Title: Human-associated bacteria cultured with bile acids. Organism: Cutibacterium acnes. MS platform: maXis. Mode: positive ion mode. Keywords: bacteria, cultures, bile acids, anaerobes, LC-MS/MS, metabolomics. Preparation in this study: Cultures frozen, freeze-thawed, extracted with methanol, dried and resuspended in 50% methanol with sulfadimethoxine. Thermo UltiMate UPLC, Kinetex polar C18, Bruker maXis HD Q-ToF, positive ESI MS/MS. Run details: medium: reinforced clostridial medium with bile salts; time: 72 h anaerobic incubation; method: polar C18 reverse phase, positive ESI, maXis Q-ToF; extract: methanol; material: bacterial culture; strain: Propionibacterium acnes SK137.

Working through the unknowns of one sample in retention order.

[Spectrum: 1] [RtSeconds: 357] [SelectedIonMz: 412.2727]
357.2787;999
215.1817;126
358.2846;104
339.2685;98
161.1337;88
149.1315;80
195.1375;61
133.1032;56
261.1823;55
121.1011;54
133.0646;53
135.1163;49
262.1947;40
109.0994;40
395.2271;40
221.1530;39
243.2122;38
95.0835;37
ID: By mass alone: 149.1315 C11H17+, 121.1011 C9H13+.

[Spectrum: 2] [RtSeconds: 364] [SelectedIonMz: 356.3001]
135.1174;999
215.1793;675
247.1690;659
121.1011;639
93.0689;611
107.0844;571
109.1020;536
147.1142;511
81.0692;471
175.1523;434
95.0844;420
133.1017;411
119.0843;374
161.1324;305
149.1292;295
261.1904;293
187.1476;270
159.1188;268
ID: By mass alone: 135.1174 C10H15+, 133.1017 C10H13+, 121.1011 C9H13+, 109.1020 C8H13+, 81.0692 C6H9+.

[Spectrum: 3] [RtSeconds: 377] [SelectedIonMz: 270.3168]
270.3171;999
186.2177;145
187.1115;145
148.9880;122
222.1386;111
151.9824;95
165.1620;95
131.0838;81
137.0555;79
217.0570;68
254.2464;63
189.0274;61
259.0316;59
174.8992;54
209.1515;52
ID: The ion is C18H40N+. A better scan would help confirm this.

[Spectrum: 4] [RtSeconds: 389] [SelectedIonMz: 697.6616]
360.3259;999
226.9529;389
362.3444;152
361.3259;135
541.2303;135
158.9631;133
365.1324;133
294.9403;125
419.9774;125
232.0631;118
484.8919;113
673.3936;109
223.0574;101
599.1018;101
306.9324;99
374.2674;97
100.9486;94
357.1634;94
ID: Tentative composition C44H86N2NaO2+. A better scan would help confirm this. Some main peaks are unassigned, so the spectrum may be mixed.

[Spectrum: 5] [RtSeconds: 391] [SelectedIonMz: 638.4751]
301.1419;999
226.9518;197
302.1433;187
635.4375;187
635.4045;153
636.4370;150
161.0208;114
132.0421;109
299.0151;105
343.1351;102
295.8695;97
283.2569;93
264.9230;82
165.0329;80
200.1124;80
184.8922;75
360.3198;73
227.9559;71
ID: Tentative composition C33H69NO8P+. A better scan would help confirm this.
Fragment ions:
  161.0208 C2H10O6P+

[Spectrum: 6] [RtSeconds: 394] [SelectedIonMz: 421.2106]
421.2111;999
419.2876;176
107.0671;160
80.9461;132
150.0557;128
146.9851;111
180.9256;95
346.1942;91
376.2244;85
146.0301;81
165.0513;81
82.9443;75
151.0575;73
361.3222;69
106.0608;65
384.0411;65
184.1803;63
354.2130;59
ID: Tentative composition C23H30N2NaO4+. A better scan would help confirm this.

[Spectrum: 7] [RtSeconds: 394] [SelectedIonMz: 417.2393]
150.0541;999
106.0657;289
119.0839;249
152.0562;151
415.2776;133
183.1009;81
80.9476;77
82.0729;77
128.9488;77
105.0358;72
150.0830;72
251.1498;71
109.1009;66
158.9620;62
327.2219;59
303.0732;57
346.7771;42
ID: Tentative composition C23H33N2O5+. A better scan would help confirm this.
Fragment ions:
  183.1009 C10H15O3+
  150.0541 C8H8NO2+
  109.1009 C8H13+
  106.0657 C7H8N+

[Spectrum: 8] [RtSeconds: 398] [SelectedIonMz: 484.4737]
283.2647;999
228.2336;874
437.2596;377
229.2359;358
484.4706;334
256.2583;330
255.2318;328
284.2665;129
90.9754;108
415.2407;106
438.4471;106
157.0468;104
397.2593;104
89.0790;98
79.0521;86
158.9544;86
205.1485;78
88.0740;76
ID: The ion is C30H62NO3+. A better scan would help confirm this.

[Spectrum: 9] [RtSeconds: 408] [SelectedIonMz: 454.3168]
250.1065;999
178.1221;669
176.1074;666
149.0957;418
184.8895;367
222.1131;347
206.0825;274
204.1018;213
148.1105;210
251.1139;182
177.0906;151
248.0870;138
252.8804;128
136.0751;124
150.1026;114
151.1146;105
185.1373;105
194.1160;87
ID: Tentative composition C25H44NO6+. This ion alone may not settle the call.
Fragment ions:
  251.1139 C13H17NO4+•
  222.1131 C12H16NO3+
  204.1018 C12H14NO2+
  178.1221 C11H16NO+
  177.0906 C11H13O2+
  176.1074 C11H14NO+
  149.0957 C10H13O+
  136.0751 C8H10NO+

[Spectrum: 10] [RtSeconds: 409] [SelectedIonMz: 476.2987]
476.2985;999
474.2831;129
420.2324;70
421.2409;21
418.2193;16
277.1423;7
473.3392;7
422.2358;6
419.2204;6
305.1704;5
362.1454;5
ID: Tentative composition C25H43NNaO6+. A better scan would help confirm this.

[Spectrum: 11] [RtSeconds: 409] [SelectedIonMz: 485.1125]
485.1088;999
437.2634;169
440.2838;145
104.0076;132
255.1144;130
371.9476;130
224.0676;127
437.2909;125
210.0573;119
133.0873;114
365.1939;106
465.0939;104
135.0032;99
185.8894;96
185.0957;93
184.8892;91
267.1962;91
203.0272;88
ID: The ion is C23H21F3N2NaO3S+. This ion alone may not settle the call.

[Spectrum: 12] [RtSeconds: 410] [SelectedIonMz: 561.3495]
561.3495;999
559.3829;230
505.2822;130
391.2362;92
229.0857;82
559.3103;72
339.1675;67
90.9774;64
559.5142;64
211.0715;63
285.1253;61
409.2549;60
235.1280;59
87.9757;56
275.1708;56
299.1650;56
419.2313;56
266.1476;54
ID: Tentative composition C29H50N2NaO7+. A better scan would help confirm this.

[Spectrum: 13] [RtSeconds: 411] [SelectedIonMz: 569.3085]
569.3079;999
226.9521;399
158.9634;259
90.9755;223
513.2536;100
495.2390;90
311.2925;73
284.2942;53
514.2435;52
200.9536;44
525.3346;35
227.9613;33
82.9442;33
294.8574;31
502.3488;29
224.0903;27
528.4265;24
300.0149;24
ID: Tentative composition C31H46NaO8+. A better scan would help confirm this.

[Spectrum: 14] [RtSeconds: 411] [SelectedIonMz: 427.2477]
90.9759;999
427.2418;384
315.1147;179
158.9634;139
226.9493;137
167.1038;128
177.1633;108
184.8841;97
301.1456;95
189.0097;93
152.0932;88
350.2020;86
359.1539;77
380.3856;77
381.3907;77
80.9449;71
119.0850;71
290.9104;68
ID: Tentative composition C24H36NaO5+. A better scan would help confirm this. Some main peaks are unassigned, so the spectrum may be mixed.

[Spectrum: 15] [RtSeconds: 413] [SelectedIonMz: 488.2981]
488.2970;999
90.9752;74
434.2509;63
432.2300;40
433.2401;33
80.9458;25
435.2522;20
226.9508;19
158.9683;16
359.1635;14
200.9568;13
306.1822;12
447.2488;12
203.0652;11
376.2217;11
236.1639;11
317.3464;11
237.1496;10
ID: Tentative composition C26H43NNaO6+. A better scan would help confirm this.

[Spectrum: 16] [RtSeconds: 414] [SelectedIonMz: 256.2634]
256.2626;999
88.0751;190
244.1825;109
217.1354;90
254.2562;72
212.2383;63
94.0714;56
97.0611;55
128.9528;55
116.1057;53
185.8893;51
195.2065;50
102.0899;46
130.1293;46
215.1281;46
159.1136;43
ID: C16H34NO+; most likely C16H33NO as [M+H]+. No structure assigned.

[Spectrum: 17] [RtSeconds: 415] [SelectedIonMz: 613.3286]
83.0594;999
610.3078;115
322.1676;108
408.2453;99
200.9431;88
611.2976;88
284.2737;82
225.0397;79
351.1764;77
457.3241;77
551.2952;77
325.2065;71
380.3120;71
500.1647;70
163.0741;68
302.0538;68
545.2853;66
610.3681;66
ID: Tentative composition C34H37N12+. A better scan would help confirm this.
Fragment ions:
  545.2853 C31H33N10+ (loss of C3H4N2)
  83.0594 C4H7N2+

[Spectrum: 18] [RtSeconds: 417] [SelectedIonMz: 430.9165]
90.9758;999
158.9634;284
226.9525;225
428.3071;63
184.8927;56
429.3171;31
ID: Probably not a sample metabolite as such: salt cluster ion, C6H6O12Na7+.

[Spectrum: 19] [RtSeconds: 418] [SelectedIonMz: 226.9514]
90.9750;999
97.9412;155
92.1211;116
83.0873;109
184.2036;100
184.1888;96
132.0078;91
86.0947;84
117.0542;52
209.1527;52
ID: Probably not a sample metabolite as such: salt cluster ion, C3H3O6Na4+. A better scan would help confirm this.

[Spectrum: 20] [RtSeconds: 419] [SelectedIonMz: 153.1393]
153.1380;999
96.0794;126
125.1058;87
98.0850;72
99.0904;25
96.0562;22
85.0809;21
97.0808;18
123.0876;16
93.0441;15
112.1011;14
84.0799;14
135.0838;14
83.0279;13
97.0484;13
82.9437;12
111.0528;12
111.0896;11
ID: The ion is C9H17N2+. A better scan would help confirm this.

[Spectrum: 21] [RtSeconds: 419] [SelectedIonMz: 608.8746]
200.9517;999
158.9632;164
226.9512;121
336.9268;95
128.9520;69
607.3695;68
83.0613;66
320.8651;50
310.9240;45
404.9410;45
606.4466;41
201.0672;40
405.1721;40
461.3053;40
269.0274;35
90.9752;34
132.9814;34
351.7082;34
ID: Likely inorganic or metal-containing ion. A better scan would help confirm this.

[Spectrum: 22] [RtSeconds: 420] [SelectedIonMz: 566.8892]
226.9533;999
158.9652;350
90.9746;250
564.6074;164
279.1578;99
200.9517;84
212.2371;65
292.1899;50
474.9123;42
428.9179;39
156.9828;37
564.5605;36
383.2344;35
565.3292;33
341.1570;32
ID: Likely inorganic or metal-containing ion.

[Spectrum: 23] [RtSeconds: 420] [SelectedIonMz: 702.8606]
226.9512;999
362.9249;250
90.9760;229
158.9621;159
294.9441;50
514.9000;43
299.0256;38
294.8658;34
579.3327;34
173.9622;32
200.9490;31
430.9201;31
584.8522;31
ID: Probably not a sample metabolite as such: salt cluster ion, C7H14O21P2Na9+. A better scan would help confirm this.

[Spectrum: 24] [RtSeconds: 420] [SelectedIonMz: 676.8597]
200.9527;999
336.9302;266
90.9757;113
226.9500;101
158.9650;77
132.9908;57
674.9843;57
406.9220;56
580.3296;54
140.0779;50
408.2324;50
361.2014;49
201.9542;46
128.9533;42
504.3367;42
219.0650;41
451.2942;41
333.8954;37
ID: Likely inorganic or metal-containing ion. A better scan would help confirm this.
